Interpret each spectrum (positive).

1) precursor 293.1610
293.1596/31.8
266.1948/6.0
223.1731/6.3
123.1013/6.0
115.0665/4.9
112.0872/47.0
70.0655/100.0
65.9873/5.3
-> C14H21N4O3+; most likely C14H20N4O3 as [M+H]+. No structure assigned. A better scan would help confirm this. Eluted at 0.9 min.
Peaks:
  70.0655 C4H8N+
  112.0872 C5H10N3+
  293.1596 C14H21N4O3+ (precursor)

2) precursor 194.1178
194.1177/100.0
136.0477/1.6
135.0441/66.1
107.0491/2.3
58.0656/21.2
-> [M]+ of C11H16NO2; best candidate, uncertain: (4-carboxyphenyl)methyl-trimethylazanium, C[N+](C)(C)Cc1ccc(C(=O)O)cc1. Eluted at 1.1 min.
Ranked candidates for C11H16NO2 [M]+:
  (4-carboxyphenyl)methyl-trimethylazanium, C[N+](C)(C)Cc1ccc(C(=O)O)cc1: 58%
  (3-carboxyphenyl)methyl-trimethylazanium, C[N+](C)(C)Cc1cccc(C(=O)O)c1: 6%
  other: 36%
Peaks:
  58.0656 C3H8N+
  135.0441 C8H7O2+ (loss of C3H9N)
  194.1177 C11H16NO2+ (precursor)

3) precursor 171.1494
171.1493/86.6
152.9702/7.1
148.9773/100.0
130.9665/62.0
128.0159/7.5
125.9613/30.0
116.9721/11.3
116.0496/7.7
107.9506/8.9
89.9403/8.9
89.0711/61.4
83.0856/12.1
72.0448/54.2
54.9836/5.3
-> Ion formula probably C9H19N2O+. Eluted at 1.1 min.

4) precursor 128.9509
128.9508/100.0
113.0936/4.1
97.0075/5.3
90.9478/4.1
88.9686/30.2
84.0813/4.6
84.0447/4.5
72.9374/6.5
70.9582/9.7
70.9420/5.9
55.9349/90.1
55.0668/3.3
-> Reads as inorganic or metal-containing ion. Eluted at 1.1 min.

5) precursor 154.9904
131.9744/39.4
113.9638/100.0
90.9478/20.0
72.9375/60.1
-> Reads as inorganic or metal-containing ion. Eluted at 1.1 min.

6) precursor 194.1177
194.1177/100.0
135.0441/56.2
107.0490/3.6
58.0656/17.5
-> [M]+ of C11H16NO2; best candidate, uncertain: (4-carboxyphenyl)methyl-trimethylazanium, C[N+](C)(C)Cc1ccc(C(=O)O)cc1. Eluted at 1.6 min.
Ranked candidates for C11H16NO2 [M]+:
  (4-carboxyphenyl)methyl-trimethylazanium, C[N+](C)(C)Cc1ccc(C(=O)O)cc1: 58%
  (3-carboxyphenyl)methyl-trimethylazanium, C[N+](C)(C)Cc1cccc(C(=O)O)c1: 6%
  other: 36%
Peaks:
  58.0656 C3H8N+
  107.0490 C7H7O+ (loss of C4H9NO)
  135.0441 C8H7O2+ (loss of C3H9N)
  194.1177 C11H16NO2+ (precursor)

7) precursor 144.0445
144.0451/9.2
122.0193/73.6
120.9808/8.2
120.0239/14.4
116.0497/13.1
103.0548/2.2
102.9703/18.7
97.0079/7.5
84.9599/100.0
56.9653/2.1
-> Ion formula probably C9H6NO+. A better scan would help confirm this. Some main peaks are unassigned, so the spectrum may be mixed. Eluted at 1.6 min.

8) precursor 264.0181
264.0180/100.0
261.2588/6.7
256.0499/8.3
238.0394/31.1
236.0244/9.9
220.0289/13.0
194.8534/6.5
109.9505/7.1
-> Reads as metal adduct ion. Eluted at 1.6 min.

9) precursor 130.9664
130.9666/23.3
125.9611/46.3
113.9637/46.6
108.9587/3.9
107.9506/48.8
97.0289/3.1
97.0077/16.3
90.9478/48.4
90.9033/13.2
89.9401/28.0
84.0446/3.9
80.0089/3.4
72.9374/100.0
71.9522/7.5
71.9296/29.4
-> Reads as inorganic or metal-containing ion. Eluted at 1.6 min.

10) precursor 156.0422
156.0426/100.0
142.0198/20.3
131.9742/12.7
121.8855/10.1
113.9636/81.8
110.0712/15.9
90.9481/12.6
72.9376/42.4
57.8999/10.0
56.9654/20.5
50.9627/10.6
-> Ion formula probably C8H7NNaO+. Another ion of the same compound would help confirm this. Some main peaks are unassigned, so the spectrum may be mixed. Eluted at 1.7 min.

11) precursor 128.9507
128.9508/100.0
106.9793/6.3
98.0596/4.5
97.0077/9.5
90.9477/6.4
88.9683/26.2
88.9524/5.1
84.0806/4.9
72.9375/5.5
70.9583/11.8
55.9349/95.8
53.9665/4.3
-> Reads as inorganic or metal-containing ion. Eluted at 1.7 min.

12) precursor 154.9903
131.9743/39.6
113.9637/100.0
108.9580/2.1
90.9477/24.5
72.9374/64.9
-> Reads as inorganic or metal-containing ion. Eluted at 1.8 min.

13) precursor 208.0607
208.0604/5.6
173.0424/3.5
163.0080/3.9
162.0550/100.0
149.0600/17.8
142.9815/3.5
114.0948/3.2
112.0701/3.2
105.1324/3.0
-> Ion formula probably C10H10NO4+. Eluted at 2.0 min.
Peaks:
  149.0600 C9H9O2+ (loss of CHNO2)
  162.0550 C9H8NO2+ (loss of CH2O2)
  208.0604 C10H10NO4+ (precursor)

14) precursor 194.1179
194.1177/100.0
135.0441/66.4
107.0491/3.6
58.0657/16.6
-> [M]+ of C11H16NO2; best candidate, uncertain: (4-carboxyphenyl)methyl-trimethylazanium, C[N+](C)(C)Cc1ccc(C(=O)O)cc1. Eluted at 2.1 min.
Ranked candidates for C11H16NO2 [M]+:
  (4-carboxyphenyl)methyl-trimethylazanium, C[N+](C)(C)Cc1ccc(C(=O)O)cc1: 58%
  (3-carboxyphenyl)methyl-trimethylazanium, C[N+](C)(C)Cc1cccc(C(=O)O)c1: 6%
  other: 36%
Peaks:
  58.0657 C3H8N+
  107.0491 C7H7O+ (loss of C4H9NO)
  135.0441 C8H7O2+ (loss of C3H9N)
  194.1177 C11H16NO2+ (precursor)

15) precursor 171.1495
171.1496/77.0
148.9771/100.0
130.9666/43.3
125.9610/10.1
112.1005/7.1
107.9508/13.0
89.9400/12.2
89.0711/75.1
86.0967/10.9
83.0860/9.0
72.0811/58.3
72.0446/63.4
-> Ion formula probably C9H19N2O+. Eluted at 2.1 min.
Peaks:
  72.0446 C3H6NO+ (loss of C6H13N)
  72.0811 C4H10N+ (loss of C5H9NO)
  83.0860 C6H11+ (loss of C3H8N2O)
  86.0967 C5H12N+ (loss of C4H7NO)
  89.0711 C3H9N2O+ (loss of C6H10)
  171.1496 C9H19N2O+ (precursor)

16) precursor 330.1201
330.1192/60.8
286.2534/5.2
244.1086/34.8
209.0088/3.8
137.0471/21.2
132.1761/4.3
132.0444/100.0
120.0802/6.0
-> By mass alone: 120.0802 C8H10N+. No formula scored well. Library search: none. Eluted at 2.1 min.

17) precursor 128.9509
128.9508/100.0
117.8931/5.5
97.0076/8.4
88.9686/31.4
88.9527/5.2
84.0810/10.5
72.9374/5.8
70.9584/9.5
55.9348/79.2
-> Reads as inorganic or metal-containing ion. Eluted at 2.2 min.

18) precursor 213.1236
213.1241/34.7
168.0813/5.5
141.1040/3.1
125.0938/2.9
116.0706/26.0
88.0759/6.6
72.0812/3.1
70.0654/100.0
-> [M+H]+ of C10H16N2O3; a weak lead is Pro-Pro, O=C(O)C1CCCN1C(=O)C1CCCN1 or something close to it. Class: Carboxylic acids and derivatives. Eluted at 2.2 min.
Ranked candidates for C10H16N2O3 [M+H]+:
  Pro-Pro, O=C(O)C1CCCN1C(=O)C1CCCN1: 61%
  other: 39%
Peaks:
  70.0654 C4H8N+
  88.0759 C4H10NO+
  116.0706 C5H10NO2+ (loss of C5H7NO)
  213.1241 C10H17N2O3+ (precursor)

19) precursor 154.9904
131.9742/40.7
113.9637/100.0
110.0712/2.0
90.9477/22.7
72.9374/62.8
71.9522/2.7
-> Reads as inorganic or metal-containing ion. Eluted at 2.3 min.

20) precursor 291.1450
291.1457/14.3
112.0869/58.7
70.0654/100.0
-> Ion formula probably C14H19N4O3+. A better scan would help confirm this. Eluted at 2.3 min.
Peaks:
  70.0654 C4H8N+
  112.0869 C5H10N3+
  291.1457 C14H19N4O3+ (precursor)

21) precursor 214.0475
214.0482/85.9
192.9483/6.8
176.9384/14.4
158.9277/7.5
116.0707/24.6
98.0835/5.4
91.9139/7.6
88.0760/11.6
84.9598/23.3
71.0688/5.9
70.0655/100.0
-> Ion formula probably C10H9NNaO3+. Another ion of the same compound would help confirm this. Eluted at 2.4 min.

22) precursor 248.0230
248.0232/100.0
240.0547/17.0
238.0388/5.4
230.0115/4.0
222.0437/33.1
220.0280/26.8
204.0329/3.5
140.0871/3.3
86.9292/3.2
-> Probably not a sample metabolite as such: calcium adduct ion, CaC10H10NO4+. Eluted at 2.4 min.

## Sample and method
Sample origin: Mus musculus
MS platform: Q Exactive
Study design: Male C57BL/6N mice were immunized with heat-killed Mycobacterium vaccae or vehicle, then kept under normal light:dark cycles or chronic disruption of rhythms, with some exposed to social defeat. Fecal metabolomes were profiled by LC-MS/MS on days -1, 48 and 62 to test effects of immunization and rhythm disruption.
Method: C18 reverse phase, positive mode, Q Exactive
Latitude and longitude as deposited: 40.10 N, 107.25 W
Treatment: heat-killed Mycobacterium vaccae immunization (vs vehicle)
Material: feces
Social defeat: SD
Setting: chronic disruption of rhythms
Strain: C57BL/6N
Time: day -1
Dataset: ONR Primary - Stool
Accession: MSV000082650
